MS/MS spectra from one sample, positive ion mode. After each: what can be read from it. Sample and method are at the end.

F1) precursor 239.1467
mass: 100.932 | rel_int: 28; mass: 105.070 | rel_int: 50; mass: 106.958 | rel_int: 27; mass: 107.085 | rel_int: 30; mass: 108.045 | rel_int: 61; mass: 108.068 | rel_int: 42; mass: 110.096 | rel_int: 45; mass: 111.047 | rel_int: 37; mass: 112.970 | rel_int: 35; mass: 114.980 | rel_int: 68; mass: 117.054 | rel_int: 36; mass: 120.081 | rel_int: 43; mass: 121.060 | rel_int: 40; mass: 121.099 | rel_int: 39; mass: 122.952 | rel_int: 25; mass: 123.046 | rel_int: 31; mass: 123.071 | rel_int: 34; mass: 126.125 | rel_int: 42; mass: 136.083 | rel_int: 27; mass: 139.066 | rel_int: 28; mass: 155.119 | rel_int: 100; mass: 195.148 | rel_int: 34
Fragments with one fitting formula: 155.119 C8H15N2O+, 110.096 C7H12N+, 107.085 C8H11+, 105.070 C8H9+. No formula scored well. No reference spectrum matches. Retention 20.4 min.

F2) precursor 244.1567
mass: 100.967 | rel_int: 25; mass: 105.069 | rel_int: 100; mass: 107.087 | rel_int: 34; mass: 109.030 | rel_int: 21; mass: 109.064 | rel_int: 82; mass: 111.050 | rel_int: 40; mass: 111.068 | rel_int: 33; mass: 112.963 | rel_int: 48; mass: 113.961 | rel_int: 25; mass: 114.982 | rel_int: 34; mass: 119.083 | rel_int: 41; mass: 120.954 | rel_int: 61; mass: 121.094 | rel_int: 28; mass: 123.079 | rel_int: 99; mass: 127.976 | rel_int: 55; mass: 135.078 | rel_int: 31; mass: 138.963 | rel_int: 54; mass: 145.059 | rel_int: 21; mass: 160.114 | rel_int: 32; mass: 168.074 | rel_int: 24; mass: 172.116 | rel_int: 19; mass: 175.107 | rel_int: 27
No formula scored well. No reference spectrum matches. Retention 20.4 min.

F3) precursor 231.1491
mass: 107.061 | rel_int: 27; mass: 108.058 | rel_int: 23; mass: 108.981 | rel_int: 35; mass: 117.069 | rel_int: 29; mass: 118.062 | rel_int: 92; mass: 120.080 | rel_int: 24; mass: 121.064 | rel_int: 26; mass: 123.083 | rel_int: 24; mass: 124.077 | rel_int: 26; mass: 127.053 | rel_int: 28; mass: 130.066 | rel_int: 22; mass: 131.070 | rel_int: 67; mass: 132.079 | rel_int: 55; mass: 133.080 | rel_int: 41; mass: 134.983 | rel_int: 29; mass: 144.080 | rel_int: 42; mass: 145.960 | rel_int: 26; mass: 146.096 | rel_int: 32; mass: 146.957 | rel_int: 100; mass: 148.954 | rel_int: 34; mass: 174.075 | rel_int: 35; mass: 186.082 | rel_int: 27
Tentative composition C14H19N2O+. Much of the strong signal is not assigned to this ion. Retention 20.2 min.

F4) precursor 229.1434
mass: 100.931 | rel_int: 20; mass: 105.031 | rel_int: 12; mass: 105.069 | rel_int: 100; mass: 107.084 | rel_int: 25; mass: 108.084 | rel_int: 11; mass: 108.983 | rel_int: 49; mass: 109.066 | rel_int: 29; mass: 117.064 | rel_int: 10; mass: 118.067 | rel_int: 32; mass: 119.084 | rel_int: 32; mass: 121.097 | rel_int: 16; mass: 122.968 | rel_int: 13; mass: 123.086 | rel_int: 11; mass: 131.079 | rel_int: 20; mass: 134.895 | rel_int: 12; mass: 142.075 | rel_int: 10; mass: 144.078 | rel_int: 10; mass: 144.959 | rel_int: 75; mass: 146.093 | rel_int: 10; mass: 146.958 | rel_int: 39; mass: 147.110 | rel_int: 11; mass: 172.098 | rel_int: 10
Tentative composition C12H21O4+. Much of the strong signal is not assigned to this ion. Retention 20.0 min.

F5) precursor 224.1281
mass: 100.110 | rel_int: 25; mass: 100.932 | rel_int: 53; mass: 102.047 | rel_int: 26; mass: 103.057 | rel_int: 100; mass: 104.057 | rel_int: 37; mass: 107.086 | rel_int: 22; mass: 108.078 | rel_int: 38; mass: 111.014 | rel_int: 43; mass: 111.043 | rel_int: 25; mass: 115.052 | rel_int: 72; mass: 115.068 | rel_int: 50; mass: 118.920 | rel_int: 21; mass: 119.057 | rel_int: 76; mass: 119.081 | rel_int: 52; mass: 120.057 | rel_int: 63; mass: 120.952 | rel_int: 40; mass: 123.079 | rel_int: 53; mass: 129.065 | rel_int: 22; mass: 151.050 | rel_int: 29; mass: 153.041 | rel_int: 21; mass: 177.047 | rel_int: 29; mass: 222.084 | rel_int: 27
Tentative composition C12H18NO3+. Much of the strong signal is not assigned to this ion. Retention 20.2 min.

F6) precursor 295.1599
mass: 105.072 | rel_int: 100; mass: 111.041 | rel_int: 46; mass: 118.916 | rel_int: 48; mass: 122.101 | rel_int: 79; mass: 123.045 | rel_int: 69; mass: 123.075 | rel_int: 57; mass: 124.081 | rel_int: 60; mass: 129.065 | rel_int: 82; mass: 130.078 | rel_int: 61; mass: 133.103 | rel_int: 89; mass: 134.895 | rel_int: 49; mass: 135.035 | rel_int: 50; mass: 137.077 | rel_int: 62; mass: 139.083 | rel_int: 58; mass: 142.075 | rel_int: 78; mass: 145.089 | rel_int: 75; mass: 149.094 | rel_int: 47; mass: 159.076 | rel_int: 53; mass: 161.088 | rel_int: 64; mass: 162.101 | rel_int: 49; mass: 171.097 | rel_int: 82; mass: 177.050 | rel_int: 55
Fragments with one fitting formula: 159.076 C6H11N2O3+, 129.065 C5H9N2O2+. No formula scored well. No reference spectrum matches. Retention 19.7 min.

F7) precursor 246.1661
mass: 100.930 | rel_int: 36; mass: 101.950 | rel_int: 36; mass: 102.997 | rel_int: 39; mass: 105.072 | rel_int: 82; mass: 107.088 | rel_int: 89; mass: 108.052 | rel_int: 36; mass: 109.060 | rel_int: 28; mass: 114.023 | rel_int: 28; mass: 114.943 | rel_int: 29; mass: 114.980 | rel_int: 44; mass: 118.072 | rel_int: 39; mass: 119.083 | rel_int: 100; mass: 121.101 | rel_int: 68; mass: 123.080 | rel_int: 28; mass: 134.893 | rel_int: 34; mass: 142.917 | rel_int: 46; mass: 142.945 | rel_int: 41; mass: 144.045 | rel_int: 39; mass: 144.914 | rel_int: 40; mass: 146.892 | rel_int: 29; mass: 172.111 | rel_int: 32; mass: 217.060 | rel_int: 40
No formula scored well. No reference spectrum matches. Retention 20.3 min.

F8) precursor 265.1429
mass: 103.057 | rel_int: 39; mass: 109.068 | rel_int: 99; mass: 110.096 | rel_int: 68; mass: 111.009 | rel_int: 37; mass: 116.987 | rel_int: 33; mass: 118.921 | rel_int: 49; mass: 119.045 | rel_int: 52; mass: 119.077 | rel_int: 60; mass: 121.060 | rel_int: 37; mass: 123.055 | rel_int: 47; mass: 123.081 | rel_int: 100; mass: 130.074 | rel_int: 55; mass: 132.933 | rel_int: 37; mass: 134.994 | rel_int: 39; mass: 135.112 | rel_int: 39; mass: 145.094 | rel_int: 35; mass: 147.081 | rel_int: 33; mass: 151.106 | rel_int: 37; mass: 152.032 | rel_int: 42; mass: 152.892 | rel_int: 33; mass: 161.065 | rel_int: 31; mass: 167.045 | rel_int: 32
Tentative composition C15H21O4+. Much of the strong signal is not assigned to this ion. Retention 19.7 min.

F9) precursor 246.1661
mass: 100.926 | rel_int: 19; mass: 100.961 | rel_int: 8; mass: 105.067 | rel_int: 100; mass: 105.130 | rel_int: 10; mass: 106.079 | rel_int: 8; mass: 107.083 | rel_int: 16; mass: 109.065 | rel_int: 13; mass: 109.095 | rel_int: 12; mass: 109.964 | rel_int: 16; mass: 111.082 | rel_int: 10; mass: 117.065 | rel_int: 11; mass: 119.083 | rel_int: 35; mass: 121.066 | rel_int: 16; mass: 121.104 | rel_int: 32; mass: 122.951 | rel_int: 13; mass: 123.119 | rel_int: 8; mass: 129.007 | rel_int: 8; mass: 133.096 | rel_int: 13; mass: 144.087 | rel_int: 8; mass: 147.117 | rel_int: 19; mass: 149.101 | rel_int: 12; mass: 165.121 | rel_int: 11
No formula scored well. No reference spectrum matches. Retention 19.8 min.

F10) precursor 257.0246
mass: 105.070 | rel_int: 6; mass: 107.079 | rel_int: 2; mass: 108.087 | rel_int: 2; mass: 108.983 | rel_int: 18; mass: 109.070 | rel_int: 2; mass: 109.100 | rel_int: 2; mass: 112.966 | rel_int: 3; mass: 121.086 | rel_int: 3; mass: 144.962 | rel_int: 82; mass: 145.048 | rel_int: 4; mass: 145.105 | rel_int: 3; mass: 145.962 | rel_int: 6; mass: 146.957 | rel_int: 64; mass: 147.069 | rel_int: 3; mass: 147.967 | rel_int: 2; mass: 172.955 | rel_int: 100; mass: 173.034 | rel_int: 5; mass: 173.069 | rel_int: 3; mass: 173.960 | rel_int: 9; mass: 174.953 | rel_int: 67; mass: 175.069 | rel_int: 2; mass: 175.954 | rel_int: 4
Reads as inorganic or metal-containing ion. Estimated probability 0.80. Retention 20.1 min.

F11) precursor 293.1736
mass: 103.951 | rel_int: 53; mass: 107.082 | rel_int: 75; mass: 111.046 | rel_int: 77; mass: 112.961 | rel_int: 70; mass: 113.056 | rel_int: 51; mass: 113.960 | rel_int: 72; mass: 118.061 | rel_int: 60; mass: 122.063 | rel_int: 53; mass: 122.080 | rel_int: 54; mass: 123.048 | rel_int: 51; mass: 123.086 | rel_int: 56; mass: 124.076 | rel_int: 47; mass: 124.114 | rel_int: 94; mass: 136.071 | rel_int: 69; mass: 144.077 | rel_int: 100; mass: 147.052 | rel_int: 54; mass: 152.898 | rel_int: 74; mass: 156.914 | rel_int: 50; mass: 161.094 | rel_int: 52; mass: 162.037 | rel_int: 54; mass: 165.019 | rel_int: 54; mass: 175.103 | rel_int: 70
Fragments with one fitting formula: 107.082 C3H11N2O2+. No formula scored well. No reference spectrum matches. Retention 20.4 min.

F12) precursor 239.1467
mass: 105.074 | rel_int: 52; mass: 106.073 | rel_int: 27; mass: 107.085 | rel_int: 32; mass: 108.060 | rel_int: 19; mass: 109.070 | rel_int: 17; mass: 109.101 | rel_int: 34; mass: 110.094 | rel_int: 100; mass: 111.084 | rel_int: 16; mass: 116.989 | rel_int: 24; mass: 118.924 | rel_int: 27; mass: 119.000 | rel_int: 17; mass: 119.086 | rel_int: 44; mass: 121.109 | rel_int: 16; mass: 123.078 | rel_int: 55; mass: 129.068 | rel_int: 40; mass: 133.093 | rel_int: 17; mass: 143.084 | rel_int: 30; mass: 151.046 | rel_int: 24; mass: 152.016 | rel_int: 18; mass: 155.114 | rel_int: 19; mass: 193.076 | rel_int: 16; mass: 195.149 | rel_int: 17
Fragments with one fitting formula: 119.086 C9H11+, 109.101 C8H13+. No formula scored well. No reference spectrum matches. Retention 20.1 min.

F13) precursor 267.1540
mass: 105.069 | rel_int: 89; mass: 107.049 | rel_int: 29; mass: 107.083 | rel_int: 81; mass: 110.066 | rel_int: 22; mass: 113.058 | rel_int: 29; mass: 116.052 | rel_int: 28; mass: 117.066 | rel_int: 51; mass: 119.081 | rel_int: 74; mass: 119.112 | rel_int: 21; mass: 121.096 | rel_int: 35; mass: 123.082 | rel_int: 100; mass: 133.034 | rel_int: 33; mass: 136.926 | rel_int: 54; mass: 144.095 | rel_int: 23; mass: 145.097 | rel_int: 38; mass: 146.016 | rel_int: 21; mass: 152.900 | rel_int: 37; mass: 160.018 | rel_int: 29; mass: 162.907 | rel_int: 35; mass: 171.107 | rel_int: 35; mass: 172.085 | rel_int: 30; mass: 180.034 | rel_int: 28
Losses from the precursor: C6H10O4 to 121.096. Fragments with one fitting formula: 145.097 C6H13N2O2+, 119.081 C4H11N2O2+, 117.066 C4H9N2O2+, 107.049 C7H7O+. No formula scored well. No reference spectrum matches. Retention 19.8 min.

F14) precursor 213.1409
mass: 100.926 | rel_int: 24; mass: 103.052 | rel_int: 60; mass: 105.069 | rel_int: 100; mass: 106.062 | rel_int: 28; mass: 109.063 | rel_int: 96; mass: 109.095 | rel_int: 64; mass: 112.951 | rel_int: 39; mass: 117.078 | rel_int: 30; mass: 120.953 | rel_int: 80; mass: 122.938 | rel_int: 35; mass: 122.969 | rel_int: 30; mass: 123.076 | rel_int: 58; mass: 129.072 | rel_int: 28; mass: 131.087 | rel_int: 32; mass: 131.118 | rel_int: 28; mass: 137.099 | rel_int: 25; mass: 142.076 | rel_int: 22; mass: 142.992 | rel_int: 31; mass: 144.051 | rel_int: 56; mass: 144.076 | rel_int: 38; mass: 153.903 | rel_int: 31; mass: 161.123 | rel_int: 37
No formula scored well. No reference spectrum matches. Retention 19.9 min.

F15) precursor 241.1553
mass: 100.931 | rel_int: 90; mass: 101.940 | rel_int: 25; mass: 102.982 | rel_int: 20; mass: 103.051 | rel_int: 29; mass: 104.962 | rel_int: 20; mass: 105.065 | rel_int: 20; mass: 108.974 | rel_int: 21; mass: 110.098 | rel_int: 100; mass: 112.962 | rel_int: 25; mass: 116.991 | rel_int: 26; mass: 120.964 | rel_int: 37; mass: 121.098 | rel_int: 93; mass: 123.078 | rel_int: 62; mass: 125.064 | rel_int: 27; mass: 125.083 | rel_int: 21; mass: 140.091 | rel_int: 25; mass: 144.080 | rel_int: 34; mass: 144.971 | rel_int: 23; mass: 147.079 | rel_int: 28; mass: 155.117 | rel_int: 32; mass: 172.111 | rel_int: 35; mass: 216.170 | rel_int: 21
Tentative composition C12H21N2O3+. A better scan would help confirm this. Much of the strong signal is not assigned to this ion. Retention 20.1 min.

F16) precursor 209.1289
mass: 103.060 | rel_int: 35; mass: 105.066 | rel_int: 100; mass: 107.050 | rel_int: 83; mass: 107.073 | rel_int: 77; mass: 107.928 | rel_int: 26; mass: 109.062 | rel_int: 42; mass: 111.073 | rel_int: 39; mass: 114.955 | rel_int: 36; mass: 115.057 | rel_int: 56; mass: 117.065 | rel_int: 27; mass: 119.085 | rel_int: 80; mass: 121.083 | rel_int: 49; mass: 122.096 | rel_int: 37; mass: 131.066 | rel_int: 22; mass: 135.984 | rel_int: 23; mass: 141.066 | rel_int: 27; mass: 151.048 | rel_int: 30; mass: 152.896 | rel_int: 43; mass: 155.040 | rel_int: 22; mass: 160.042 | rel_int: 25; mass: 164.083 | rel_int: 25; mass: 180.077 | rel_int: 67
Tentative composition C11H17N2O2+. Much of the strong signal is not assigned to this ion. Retention 20.0 min.

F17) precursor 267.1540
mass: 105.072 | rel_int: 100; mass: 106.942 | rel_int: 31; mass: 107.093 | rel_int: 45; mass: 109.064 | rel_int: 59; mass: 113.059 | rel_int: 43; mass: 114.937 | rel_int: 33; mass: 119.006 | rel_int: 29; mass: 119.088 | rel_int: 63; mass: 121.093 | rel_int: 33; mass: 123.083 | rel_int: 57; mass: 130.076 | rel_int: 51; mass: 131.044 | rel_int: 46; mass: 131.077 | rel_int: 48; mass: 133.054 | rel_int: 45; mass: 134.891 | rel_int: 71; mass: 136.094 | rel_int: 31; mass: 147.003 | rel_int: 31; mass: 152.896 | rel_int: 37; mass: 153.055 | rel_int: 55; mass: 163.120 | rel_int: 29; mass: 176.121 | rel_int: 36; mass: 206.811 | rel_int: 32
No formula scored well. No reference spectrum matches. Retention 20.3 min.

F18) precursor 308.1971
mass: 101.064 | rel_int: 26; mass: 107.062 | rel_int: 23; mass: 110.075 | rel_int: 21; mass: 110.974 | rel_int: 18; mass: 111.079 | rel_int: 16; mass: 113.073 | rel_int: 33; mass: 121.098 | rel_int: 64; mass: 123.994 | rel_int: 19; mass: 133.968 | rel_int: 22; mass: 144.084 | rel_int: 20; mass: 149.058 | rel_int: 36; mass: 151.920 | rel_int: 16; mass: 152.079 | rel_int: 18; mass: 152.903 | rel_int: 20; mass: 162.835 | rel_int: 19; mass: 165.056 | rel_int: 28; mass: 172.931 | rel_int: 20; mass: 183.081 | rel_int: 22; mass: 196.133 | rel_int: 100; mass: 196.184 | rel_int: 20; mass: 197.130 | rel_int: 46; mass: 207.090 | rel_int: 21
Tentative composition C16H26N3O3+. Retention 19.8 min.

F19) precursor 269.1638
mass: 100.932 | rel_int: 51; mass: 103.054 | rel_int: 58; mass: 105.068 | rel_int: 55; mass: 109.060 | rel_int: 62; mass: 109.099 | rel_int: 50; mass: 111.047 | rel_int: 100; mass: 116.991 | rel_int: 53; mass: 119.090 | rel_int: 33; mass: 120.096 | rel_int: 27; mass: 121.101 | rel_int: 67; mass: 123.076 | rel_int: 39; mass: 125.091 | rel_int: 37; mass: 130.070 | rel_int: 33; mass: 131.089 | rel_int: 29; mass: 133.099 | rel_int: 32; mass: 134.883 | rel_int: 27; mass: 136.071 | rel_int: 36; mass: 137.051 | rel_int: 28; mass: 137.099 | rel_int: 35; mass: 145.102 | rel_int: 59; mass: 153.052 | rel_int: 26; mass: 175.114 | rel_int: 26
Fragments with one fitting formula: 121.101 C9H13+, 103.054 C8H7+. No formula scored well. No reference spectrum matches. Retention 19.7 min.

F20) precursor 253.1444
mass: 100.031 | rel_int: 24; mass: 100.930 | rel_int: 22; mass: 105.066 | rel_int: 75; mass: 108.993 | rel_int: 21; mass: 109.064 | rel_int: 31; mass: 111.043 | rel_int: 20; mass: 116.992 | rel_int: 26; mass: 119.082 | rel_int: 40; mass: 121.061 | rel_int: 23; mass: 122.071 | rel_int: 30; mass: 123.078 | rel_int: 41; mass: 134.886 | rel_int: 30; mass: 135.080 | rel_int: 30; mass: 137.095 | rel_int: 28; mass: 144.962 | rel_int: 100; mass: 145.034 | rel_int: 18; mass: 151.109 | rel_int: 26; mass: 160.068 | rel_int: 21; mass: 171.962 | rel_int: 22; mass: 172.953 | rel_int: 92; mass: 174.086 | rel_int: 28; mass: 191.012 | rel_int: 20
Fragments with one fitting formula: 122.071 C6H8N3+, 119.082 C4H11N2O2+, 105.066 C3H9N2O2+. No formula scored well. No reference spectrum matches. Retention 20.2 min.

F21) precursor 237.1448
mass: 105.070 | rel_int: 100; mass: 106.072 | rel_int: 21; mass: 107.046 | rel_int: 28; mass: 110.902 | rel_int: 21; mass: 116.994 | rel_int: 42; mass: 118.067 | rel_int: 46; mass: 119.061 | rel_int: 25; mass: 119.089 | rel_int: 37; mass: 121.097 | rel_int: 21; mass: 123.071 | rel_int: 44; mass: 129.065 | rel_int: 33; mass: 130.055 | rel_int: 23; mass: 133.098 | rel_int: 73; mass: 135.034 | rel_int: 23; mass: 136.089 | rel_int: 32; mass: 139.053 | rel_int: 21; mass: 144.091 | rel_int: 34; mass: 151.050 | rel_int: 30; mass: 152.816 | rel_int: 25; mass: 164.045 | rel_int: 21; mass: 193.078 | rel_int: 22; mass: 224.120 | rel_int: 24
Fragments with one fitting formula: 121.097 C4H13N2O2+. No formula scored well. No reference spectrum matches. Retention 20.1 min.

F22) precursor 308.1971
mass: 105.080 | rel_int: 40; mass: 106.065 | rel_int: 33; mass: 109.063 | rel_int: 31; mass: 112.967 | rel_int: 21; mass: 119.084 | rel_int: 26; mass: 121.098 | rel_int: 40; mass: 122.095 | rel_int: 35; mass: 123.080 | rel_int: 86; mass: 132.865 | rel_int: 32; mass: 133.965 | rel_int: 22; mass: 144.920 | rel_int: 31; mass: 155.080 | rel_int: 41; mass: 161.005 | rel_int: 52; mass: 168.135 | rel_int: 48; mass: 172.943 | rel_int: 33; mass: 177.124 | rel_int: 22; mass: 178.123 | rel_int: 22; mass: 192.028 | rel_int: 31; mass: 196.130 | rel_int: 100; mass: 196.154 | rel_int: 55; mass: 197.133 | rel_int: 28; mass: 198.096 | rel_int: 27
Fragments with one fitting formula: 106.065 C7H8N+. No formula scored well. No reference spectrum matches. Retention 20.3 min.

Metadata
Listed for the study as a whole: rat, mouse
Instrument: 6530 QTOF/MS
Preparation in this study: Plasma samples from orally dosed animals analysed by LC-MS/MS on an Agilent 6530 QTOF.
This injection: material: plasma
Dataset: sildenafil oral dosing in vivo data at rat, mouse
